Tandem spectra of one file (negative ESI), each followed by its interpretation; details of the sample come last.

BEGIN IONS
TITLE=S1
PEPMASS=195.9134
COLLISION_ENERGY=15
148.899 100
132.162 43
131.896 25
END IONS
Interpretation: Best ion formula, uncertain: C5HCl3NO-. Some main peaks are unassigned, so the spectrum may be mixed. Observed at 14.7 min.

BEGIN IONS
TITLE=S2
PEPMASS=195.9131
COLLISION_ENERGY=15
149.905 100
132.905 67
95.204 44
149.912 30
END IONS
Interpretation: Best ion formula, uncertain: C5HCl3NO-. Some main peaks are unassigned, so the spectrum may be mixed. Observed at 13.9 min.

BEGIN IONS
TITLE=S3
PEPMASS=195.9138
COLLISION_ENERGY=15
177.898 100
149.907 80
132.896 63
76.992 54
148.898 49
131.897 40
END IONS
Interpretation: Best ion formula, uncertain: C5HCl3NO-. A better scan would help confirm this. Some main peaks are unassigned, so the spectrum may be mixed. Observed at 14.0 min.

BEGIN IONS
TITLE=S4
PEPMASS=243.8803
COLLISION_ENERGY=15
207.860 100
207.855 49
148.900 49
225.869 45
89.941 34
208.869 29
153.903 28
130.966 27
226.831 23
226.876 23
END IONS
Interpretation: Mass differences fit H2O to 225.869, 2 H2O to 207.860. No formula scored well. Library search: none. Observed at 14.7 min.

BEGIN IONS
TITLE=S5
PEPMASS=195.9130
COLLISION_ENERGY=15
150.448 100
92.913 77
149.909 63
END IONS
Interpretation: Best ion formula, uncertain: C5HCl3NO-. A better scan would help confirm this. Some main peaks are unassigned, so the spectrum may be mixed. Observed at 14.3 min.

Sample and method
Instrument: Waters SYNAPT G2-S
